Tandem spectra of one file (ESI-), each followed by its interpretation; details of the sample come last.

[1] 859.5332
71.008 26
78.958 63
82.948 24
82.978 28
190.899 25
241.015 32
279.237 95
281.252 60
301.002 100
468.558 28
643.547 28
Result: The ion is C45H80O13P-. This scan alone may not settle the call. Some main peaks are unassigned, so the spectrum may be mixed. tR 10.8 min. CE 40.

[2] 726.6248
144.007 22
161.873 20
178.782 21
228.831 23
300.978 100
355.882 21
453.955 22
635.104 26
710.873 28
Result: Ion formula probably C43H84NO7-. This ion alone may not settle the call. Some main peaks are unassigned, so the spectrum may be mixed. The spectrum may be mixed. tR 10.8 min. CE 40.

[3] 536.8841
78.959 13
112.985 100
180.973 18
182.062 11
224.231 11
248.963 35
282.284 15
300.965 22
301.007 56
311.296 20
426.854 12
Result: Likely inorganic or metal-containing ion. This scan alone may not settle the call. tR 10.7 min. CE 40.

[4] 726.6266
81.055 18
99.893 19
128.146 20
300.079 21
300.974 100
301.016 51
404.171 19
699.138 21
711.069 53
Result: Ion formula probably C43H84NO7-. This ion alone may not settle the call. Some main peaks are unassigned, so the spectrum may be mixed. tR 10.8 min. CE 40.

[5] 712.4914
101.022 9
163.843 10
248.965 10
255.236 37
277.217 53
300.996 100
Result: The ion is C39H71NO8P-. This scan alone may not settle the call. tR 10.8 min. CE 40.

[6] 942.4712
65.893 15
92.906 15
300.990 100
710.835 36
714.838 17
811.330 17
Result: Ion formula probably C46H72NO19-. tR 10.7 min. CE 40.
Ranked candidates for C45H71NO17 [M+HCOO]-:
- midecamycin acetate, CCC(=O)OC1CC(=O)OC(C)CC=CC=CC(OC(C)=O)C(C)CC(CC=O)C(OC2OC(C)C(OC3CC(C)(OC(C)=O)C(OC(=O)CC)C(C)O3)C(N(C)C)C2O)C1OC (29%)
- none of these (71%)

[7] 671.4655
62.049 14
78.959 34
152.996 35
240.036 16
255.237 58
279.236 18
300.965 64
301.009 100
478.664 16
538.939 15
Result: The ion is C37H68O8P-. tR 10.8 min. CE 40.

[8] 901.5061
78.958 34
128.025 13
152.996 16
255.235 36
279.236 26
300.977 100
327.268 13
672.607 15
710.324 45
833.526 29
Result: Ion formula probably C44H79NaO15P-. This ion alone may not settle the call. tR 10.8 min. CE 40.

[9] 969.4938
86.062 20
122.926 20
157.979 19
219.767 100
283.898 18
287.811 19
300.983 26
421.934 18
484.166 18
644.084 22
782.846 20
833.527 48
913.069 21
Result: Ion formula probably C47H77F3O15P-. This ion alone may not settle the call. Some main peaks are unassigned, so the spectrum may be mixed. tR 10.8 min. CE 40.

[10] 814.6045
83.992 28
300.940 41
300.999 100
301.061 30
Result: Ion formula probably C45H84NO11-. This ion alone may not settle the call. tR 10.8 min. CE 40.

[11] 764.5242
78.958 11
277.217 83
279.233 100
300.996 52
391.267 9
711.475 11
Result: Ion formula probably C43H75NO8P-. This ion alone may not settle the call. tR 10.8 min. CE 40.

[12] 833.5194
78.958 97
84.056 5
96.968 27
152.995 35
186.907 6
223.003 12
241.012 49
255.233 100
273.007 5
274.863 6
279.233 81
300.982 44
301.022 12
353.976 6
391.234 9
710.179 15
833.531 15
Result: The ion is C43H78O13P-. tR 10.8 min. CE 40.

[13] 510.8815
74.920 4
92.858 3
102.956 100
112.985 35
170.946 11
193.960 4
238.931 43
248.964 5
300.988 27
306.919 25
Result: Likely inorganic or metal-containing ion. tR 10.8 min. CE 40.

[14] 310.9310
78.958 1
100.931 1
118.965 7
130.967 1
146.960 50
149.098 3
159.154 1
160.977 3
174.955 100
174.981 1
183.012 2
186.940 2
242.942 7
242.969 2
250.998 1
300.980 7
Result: Likely inorganic or metal-containing ion. tR 10.8 min. CE 40.

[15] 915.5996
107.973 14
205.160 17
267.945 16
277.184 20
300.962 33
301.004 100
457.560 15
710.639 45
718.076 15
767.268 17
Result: Ion formula probably C56H83O10-. Some main peaks are unassigned, so the spectrum may be mixed. tR 10.8 min. CE 40.

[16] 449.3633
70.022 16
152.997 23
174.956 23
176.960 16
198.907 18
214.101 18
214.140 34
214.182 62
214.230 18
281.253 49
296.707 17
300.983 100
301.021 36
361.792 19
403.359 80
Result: Ion formula probably C28H49O4-. Some main peaks are unassigned, so the spectrum may be mixed. tR 10.8 min. CE 40.

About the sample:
Sample origin: Triticum aestivum
Instrument: Thermo Q Exactive HF-X Orbitrap
Sample metadata: material: grain; extract: 80% methanol; method: negative polarity, C18; strain: Zhengmai 7698; cultivar: ZM7698; sample source: wheat grains
Study: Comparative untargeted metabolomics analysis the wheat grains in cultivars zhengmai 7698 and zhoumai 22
